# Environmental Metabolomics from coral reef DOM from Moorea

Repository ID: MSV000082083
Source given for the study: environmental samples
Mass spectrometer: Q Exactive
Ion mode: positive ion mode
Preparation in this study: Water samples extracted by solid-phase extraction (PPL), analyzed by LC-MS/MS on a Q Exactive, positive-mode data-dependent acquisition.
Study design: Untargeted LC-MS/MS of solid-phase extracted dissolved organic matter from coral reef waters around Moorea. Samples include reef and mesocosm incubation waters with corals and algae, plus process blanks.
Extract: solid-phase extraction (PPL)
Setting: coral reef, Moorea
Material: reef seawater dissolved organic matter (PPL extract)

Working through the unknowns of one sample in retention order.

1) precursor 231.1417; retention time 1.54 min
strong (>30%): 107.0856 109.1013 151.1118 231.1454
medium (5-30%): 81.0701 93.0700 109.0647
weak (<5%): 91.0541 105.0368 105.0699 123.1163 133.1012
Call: Candidate ion formulas, none certain: C12H23O2S+, score 0.82. Under C12H23O2S+: peaks explained: 151.1118 C10H15O+, 133.1012 C10H13+, 109.1013 C8H13+, 109.0647 C7H9O+, 107.0856 C8H11+, 105.0699 C8H9+, 105.0368 C4H9OS+, 93.0700 C7H9+, 91.0541 C7H7+, 81.0701 C6H9+.

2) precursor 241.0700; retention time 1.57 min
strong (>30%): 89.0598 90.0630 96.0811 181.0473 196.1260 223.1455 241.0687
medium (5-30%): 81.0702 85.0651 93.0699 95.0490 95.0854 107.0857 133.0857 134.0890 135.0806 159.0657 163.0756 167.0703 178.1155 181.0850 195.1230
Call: Fragments with one fitting formula: 159.0657 C7H11O4+, 135.0806 C9H11O+, 133.0857 C6H13O3+, 107.0857 C8H11+, 95.0854 C7H11+, 95.0490 C6H7O+, 93.0699 C7H9+, 89.0598 C4H9O2+, 85.0651 C5H9O+, 81.0702 C6H9+. Commonly read as 133.0857 (polyethylene glycol unit), 89.0598 (polyethylene glycol unit), though other structures fit.

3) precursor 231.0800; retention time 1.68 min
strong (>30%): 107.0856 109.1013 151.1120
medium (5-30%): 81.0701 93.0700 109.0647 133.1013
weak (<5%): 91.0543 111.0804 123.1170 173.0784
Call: Fragments with one fitting formula: 151.1120 C10H15O+, 133.1013 C10H13+, 109.1013 C8H13+, 109.0647 C7H9O+, 107.0856 C8H11+, 93.0700 C7H9+, 81.0701 C6H9+.

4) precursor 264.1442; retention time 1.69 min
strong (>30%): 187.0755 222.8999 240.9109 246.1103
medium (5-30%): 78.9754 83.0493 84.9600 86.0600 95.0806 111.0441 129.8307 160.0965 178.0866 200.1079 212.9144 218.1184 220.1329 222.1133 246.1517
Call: Composition C11H22NO6+; not identified further. A better scan would help confirm this.

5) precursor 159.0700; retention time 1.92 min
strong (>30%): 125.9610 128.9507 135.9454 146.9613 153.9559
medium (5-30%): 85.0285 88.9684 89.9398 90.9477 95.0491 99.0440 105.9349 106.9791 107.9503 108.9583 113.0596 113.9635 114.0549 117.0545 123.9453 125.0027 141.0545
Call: Likely inorganic or metal-containing ion. A better scan would help confirm this. (p = 0.78)

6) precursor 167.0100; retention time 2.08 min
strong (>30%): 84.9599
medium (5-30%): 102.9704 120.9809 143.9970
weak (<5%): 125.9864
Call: Probably not a sample metabolite as such: calcium adduct ion, CaC3H8N2O2Na+. (p = 0.86)

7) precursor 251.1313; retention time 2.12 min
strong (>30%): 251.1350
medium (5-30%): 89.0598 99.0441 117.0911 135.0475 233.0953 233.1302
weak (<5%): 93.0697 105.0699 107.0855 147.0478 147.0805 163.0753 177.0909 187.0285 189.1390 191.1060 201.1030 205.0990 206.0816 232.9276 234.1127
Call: Fragments with one fitting formula: 117.0911 C6H13O2+, 107.0855 C8H11+, 105.0699 C8H9+, 93.0697 C7H9+, 89.0598 C4H9O2+. Commonly read as 89.0598 (polyethylene glycol unit), though other structures fit. Candidate ion formulas, none certain: C11H23O4S+, score 0.18.

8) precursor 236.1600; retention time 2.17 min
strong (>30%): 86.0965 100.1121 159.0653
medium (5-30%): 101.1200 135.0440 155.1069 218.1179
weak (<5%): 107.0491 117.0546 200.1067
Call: Fragments with one fitting formula: 100.1121 C6H14N+, 86.0965 C5H12N+. Commonly read as 86.0965 (leucine or isoleucine immonium), though other structures fit.

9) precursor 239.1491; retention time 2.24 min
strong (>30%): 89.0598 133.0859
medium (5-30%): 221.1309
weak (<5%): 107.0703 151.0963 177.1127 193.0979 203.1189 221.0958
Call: [M+H]+ of C10H22O6, probably pentaethylene glycol, OCCOCCOCCOCCOCCO. Likely class: Organooxygen compounds. (p = 0.83).
Ranked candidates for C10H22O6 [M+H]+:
  pentaethylene glycol, OCCOCCOCCOCCOCCO, p=83%
  other, p=17%
Annotated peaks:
  89.0598: C4H9O2+ (piece *CCOCCO)
  133.0859: C6H13O3+ (piece *CCOCCOCCO)

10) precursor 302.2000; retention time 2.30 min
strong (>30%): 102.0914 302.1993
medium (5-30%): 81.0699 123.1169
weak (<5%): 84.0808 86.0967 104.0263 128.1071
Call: Fragments with one fitting formula: 123.1169 C9H15+, 102.0914 C5H12NO+, 81.0699 C6H9+.

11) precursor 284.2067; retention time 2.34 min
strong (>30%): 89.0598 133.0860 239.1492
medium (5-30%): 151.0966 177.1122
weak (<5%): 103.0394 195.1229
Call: [M+NH4]+ of C12H26O6; best candidate, uncertain: 3,6,9,12,15-Pentaoxaheptadecan-1-ol, CCOCCOCCOCCOCCOCCO. (p = 0.55).
Ranked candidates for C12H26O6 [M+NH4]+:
  3,6,9,12,15-Pentaoxaheptadecan-1-ol, CCOCCOCCOCCOCCOCCO, p=55%
  other, p=45%
Annotated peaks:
  89.0598: C4H9O2+
  133.0860: C6H13O3+
  151.0966: C6H15O4+
  195.1229: C8H19O5+ (loss of C4H11NO)
  239.1492: C10H23O6+ (loss of C2H7N)

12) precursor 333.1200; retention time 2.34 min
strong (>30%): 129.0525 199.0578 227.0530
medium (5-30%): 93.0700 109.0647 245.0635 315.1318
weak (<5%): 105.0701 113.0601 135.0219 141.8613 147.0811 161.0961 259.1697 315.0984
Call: Fragments with one fitting formula: 109.0647 C7H9O+, 93.0700 C7H9+.

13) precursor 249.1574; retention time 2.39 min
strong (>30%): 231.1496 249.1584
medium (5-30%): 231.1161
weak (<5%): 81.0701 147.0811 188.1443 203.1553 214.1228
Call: Composition C12H22N2NaO2+; not identified further. Another ion of the same compound would help confirm this.

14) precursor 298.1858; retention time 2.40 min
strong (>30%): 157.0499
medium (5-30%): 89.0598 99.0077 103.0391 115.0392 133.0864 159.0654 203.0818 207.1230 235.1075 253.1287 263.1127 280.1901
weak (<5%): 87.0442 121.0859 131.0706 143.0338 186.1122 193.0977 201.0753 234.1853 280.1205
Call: Tentative composition C12H28NO7+. A better scan would help confirm this. (p = 0.87).
Ranked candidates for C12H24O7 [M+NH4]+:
  CCOC(=O)COCCOCCOCCOCCO, p=21%
  other, p=79%
Annotated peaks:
  87.0442: C4H7O2+
  89.0598: C4H9O2+
  99.0077: C4H3O3+
  103.0391: C4H7O3+
  115.0392: C5H7O3+
  121.0859: C5H13O3+
  133.0864: C6H13O3+
  157.0499: C7H9O4+
  159.0654: C7H11O4+
  186.1122: C9H16NO3+
  207.1230: C9H19O5+ (loss of C3H9NO2)
  253.1287: C10H21O7+ (loss of C2H7N)

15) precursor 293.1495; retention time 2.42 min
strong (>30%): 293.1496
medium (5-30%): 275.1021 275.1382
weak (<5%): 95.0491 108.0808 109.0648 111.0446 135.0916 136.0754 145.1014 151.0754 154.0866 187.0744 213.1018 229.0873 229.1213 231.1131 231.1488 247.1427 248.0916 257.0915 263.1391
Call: Tentative composition C15H21N2O4+.

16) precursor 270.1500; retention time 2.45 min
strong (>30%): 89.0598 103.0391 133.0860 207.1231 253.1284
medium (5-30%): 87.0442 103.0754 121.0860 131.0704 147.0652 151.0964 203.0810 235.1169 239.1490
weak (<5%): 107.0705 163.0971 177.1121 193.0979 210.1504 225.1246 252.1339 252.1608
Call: Fragments with one fitting formula: 133.0860 C6H13O3+, 121.0860 C5H13O3+, 103.0754 C5H11O2+, 89.0598 C4H9O2+, 87.0442 C4H7O2+. Commonly read as 133.0860 (polyethylene glycol unit), 89.0598 (polyethylene glycol unit), though other structures fit.

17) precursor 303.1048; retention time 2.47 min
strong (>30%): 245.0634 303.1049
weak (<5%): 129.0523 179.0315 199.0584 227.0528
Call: Candidate ion formulas, none certain: C11H20NaO8+, score 0.18.

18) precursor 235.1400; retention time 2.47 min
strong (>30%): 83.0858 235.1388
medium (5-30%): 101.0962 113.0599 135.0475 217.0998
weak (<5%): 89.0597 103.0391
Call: Fragments with one fitting formula: 113.0599 C6H9O2+, 101.0962 C6H13O+, 83.0858 C6H11+. Candidate ion formulas, none certain: C8H19N4O4+, score 0.18.

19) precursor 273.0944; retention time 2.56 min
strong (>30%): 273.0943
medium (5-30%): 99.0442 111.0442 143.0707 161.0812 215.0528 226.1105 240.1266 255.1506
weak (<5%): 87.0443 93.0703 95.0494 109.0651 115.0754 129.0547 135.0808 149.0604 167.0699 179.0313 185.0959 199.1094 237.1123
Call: Fragments with one fitting formula: 161.0812 C7H13O4+, 143.0707 C7H11O3+, 135.0808 C9H11O+, 129.0547 C6H9O3+, 115.0754 C6H11O2+, 111.0442 C6H7O2+, 109.0651 C7H9O+, 99.0442 C5H7O2+, 95.0494 C6H7O+, 93.0703 C7H9+, 87.0443 C4H7O2+.

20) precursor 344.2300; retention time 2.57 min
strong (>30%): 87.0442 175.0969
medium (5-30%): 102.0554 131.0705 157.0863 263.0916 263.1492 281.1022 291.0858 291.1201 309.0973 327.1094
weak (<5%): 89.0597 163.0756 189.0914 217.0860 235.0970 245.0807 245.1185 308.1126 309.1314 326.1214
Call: [M+NH4]+ of C14H30O8; best candidate, uncertain: heptaethylene glycol, OCCOCCOCCOCCOCCOCCOCCO. (p = 0.67).
Ranked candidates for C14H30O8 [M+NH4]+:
  heptaethylene glycol, OCCOCCOCCOCCOCCOCCOCCO, p=67%
  other, p=33%
Annotated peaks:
  87.0442: C4H7O2+
  131.0705: C6H11O3+
  157.0863: C8H13O3+
  175.0969: C8H15O4+
  263.1492: C12H23O6+ (loss of C2H11NO2)

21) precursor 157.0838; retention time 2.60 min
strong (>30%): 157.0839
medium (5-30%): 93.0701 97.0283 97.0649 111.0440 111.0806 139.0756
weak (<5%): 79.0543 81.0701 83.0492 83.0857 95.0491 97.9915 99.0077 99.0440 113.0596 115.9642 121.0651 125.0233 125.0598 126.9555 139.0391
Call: Tentative composition C6H14NaO3+. Another ion of the same compound would help confirm this.

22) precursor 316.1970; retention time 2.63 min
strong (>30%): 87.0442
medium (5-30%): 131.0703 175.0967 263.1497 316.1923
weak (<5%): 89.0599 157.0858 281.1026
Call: Tentative composition C12H30NO8+. (p = 0.66).
Annotated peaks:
  87.0442: C4H7O2+
  131.0703: C6H11O3+
  263.1497: C12H23O6+ (loss of 2 H2O + NH3)
